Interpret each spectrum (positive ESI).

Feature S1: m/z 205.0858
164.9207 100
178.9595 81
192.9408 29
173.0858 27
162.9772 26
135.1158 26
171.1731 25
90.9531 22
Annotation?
Likely inorganic or metal-containing ion. A better scan would help confirm this. Elutes at 496 s.

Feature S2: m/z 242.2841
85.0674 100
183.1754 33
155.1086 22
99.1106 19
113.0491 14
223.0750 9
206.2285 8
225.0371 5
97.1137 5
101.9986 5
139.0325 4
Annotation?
Ion formula probably C16H36N+. Elutes at 500 s.

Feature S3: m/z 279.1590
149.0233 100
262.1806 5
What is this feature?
C16H23O4+; most likely C16H22O4 as [M+H]+. No structure assigned. Class: Benzene and substituted derivatives. Elutes at 510 s.
Possible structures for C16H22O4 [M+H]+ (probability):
Dibutyl phthalate, CCCCOC(=O)c1ccccc1C(=O)OCCCC (0.30)
Diisobutyl phthalate, CC(C)COC(=O)c1ccccc1C(=O)OCC(C)C (0.11)
MEHP, CCCCC(CC)COC(=O)c1ccccc1C(=O)O (0.07)
Octyl hydrogen phthalate, CCCCCCCCOC(=O)c1ccccc1C(=O)O (0.05)
not listed (0.47)

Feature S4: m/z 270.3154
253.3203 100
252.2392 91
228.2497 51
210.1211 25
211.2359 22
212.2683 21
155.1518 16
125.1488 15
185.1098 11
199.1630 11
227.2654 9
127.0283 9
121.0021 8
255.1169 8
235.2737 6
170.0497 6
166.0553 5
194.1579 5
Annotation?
Ion formula probably C18H40N+. Some main peaks are unassigned, so the spectrum may be mixed. Elutes at 514 s.

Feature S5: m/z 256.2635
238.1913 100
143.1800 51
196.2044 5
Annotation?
Ion formula probably C16H34NO+. A better scan would help confirm this. Some main peaks are unassigned, so the spectrum may be mixed. Elutes at 534 s.

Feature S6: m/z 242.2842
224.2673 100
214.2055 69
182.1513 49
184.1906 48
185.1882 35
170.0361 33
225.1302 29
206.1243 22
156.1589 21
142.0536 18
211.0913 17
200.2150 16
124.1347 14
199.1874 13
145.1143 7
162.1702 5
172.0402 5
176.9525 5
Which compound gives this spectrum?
Ion formula probably C16H36N+. A better scan would help confirm this. Some main peaks are unassigned, so the spectrum may be mixed. Elutes at 547 s.

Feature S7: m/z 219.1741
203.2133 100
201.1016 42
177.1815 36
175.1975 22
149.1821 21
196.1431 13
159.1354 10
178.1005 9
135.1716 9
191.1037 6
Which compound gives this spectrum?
Ion formula probably C15H23O+. A better scan would help confirm this. Some main peaks are unassigned, so the spectrum may be mixed. Elutes at 556 s.

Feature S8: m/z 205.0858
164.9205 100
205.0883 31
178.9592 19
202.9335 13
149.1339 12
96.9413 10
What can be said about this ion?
Likely inorganic or metal-containing ion. A better scan would help confirm this. Elutes at 579 s.

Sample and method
Sample origin: Homo sapiens
Acquired on: LTQ Orbitrap Velos
Run details: material: cultured cells (lipid extract); time: 48 h post infection; method: positive ion mode lipidomics, LC-MS/MS; strain: Huh7 cell line; treatment: mock infection
Title: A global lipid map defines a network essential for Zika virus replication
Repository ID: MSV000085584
